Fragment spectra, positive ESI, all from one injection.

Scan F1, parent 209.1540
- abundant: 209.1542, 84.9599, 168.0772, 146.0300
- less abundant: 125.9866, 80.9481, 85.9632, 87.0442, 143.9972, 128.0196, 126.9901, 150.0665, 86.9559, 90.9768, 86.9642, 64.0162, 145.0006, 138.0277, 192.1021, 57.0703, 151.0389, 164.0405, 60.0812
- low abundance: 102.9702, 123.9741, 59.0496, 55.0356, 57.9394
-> Tentative composition C13H21O2+. The call may need more than this one scan. Some main peaks are unassigned, so the spectrum may be mixed. Elutes at 293 s.

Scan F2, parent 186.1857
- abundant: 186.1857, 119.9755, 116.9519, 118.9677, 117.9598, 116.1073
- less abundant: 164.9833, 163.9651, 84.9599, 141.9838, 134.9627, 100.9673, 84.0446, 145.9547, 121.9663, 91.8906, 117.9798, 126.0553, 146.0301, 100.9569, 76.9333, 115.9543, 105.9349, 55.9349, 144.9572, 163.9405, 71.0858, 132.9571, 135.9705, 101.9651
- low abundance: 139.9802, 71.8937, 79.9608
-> C11H24NO+; most likely C11H23NO as [M+H]+. No structure assigned. Some main peaks are unassigned, so the spectrum may be mixed. Elutes at 297 s.

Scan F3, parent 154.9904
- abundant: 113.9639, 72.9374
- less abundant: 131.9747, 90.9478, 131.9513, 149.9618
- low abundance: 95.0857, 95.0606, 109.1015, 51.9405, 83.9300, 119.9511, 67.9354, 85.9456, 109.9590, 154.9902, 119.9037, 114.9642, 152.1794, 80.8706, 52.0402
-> Likely inorganic or metal-containing ion. Elutes at 284 s.

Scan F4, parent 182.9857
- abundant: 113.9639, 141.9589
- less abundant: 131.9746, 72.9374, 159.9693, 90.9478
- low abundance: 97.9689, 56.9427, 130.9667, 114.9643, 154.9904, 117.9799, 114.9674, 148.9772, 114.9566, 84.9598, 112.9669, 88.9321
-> Likely inorganic or metal-containing ion. Elutes at 284 s.

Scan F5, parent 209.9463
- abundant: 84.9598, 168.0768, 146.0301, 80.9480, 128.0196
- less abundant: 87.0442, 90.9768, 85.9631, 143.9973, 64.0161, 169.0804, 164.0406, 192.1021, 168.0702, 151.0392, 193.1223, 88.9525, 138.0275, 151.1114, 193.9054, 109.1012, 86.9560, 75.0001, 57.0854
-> No confident match or formula. Elutes at 292 s.

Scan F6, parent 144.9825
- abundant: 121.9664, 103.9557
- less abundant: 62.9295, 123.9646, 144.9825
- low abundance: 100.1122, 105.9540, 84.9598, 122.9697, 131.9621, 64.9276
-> Likely inorganic or metal-containing ion. Elutes at 294 s.

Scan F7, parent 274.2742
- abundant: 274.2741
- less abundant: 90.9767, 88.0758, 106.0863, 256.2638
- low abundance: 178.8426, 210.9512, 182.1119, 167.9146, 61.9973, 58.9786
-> The ion is C16H36NO2+. Elutes at 293 s.

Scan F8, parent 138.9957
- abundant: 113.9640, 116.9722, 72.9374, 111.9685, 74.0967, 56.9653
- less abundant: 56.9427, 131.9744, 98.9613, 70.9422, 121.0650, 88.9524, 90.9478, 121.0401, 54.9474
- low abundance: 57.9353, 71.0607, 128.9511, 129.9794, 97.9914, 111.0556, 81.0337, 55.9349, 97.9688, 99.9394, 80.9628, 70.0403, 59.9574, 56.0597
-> Likely inorganic or metal-containing ion. Elutes at 284 s.

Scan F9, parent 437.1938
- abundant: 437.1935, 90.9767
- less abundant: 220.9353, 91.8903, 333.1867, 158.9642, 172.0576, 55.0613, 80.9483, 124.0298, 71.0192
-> C24H30NaO6+; most likely C24H30O6 as [M+Na]+. No structure assigned. Elutes at 289 s.

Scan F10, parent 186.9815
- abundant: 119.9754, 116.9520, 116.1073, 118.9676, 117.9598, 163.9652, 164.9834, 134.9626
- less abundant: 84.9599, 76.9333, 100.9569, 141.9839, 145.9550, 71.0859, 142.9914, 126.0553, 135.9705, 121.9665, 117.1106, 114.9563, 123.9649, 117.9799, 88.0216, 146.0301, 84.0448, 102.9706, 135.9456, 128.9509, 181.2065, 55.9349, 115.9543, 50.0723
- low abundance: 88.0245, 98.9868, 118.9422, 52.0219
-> Likely inorganic or metal-containing ion. Elutes at 291 s.

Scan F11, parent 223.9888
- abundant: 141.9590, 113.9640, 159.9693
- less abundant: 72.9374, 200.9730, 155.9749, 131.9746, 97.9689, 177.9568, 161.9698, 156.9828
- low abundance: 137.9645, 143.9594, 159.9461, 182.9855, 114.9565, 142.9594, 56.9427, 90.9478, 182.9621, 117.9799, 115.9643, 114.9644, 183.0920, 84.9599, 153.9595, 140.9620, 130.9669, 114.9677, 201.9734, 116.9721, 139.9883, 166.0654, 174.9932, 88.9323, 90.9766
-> Likely inorganic or metal-containing ion. Elutes at 296 s.

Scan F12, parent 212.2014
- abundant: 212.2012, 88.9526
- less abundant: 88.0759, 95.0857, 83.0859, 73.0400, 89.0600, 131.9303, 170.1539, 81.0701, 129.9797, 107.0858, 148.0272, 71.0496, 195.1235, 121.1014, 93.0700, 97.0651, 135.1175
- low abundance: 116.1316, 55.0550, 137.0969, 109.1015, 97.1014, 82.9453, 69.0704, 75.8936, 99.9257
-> C13H26NO+; most likely C13H25NO as [M+H]+. No structure assigned. A better scan would help confirm this. Elutes at 283 s.
Possible structures for C13H25NO [M+H]+ (probability): N-Ethyl-4-menthane-3-carboxamide, CCNC(=O)C1CC(C)CCC1C(C)C (23%); 2-methyl-N-(4-propan-2-ylcyclohexyl)propanamide, CC(C)C(=O)NC1CCC(C(C)C)CC1 (3%); other (74%)
Annotated peaks: 212.2012 = precursor; 170.1539 = C10H20NO+ loss of C3H6; 135.1175 = C10H15+ loss of C3H11NO; 109.1015 = C8H13+; 107.0858 = C8H11+; 97.1014 = C7H13+; 97.0651 = C6H9O+; 95.0857 = C7H11+; 93.0700 = C7H9+; 88.0759 = C4H10NO+; 83.0859 = C6H11+; 81.0701 = C6H9+; 71.0496 = C4H7O+; 69.0704 = C5H9+; 55.0550 = C4H7+

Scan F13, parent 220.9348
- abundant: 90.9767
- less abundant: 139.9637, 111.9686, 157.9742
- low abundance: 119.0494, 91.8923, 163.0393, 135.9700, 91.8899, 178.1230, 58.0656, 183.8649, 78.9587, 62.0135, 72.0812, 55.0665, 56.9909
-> Likely inorganic or metal-containing ion. Elutes at 288 s.

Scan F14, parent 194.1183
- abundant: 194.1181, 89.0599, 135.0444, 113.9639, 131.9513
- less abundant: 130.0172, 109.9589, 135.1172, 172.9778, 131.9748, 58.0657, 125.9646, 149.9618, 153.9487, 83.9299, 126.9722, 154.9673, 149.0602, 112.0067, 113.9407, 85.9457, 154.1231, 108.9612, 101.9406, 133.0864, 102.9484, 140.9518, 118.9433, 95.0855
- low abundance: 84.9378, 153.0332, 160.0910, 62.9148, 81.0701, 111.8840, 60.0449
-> The ion is C11H16NO2+. A better scan would help confirm this. Elutes at 287 s.

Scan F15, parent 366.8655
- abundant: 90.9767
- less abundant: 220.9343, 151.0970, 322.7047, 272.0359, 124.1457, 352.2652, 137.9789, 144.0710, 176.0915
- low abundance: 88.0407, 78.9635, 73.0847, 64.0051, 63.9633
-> Likely inorganic or metal-containing ion. Elutes at 288 s.

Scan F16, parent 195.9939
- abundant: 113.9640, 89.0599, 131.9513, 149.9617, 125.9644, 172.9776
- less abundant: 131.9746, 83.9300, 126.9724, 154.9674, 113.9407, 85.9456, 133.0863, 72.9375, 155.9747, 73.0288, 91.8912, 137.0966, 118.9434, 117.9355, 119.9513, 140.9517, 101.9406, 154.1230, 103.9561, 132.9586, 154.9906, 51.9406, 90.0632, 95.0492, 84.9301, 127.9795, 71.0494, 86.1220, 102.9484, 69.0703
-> Likely inorganic or metal-containing ion. Elutes at 296 s.

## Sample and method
Instrument: Q Exactive
This injection: blank or medium control
Study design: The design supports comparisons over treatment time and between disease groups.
Title: Untargeted Metabolomics Samples UCSD
Keywords: untargeted metabolomics, LCMS
Repository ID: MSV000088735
